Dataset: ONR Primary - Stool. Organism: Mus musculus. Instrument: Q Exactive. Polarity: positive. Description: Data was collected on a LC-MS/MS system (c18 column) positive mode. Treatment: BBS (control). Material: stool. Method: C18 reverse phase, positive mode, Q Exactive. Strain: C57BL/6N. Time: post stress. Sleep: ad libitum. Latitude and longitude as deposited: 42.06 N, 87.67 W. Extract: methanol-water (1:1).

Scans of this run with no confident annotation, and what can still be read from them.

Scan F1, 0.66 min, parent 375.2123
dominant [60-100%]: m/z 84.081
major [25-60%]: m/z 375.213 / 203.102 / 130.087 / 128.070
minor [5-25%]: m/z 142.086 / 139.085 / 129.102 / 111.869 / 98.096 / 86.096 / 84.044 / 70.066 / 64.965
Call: Tentative composition C17H31N2O7+. Another ion of the same compound would help confirm this.
Peak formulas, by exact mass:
- 70.066: C4H8N+
- 84.044: C4H6NO+
- 84.081: C5H10N+
- 86.096: C5H12N+
- 98.096: C6H12N+
- 128.070: C6H10NO2+
- 129.102: C6H13N2O+
- 130.087: C6H12NO2+
- 142.086: C7H12NO2+
- 203.102: C8H15N2O4+
- 375.213: precursor

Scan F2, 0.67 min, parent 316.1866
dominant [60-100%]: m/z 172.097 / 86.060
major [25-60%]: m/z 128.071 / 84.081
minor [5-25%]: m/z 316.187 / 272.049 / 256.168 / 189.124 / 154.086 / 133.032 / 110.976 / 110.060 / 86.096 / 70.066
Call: C14H26N3O5+; most likely C14H25N3O5 as [M+H]+. No structure assigned. This scan alone may not settle the call.
Peak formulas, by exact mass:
- 70.066: C4H8N+
- 84.081: C5H10N+
- 86.060: C4H8NO+
- 86.096: C5H12N+
- 110.060: C6H8NO+
- 128.071: C6H10NO2+
- 154.086: C8H12NO2+
- 172.097: C8H14NO3+
- 189.124: C8H17N2O3+
- 316.187: precursor

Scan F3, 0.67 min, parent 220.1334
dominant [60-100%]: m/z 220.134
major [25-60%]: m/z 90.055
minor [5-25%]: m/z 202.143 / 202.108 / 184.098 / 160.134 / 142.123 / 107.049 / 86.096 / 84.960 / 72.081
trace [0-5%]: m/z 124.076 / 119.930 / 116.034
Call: Tentative composition C13H18NO2+. This scan alone may not settle the call.
